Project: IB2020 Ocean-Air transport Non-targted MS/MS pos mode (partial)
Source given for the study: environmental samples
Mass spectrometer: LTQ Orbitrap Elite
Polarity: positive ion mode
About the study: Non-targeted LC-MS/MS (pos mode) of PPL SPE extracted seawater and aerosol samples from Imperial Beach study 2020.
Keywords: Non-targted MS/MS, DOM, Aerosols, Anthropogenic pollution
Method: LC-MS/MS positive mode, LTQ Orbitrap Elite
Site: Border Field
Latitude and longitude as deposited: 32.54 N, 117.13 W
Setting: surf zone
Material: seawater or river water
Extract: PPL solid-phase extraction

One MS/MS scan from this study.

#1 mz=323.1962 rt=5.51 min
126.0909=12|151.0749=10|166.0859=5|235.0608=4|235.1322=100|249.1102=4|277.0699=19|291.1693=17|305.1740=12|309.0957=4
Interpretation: Ion formula C17H27N2O4+; adduct and structure open. A better scan would help confirm this.
Peak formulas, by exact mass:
- 126.0909 C7H12NO+
- 151.0749 C9H11O2+
- 166.0859 C9H12NO2+
- 235.1322 C14H19O3+
- 291.1693 C16H23N2O3+
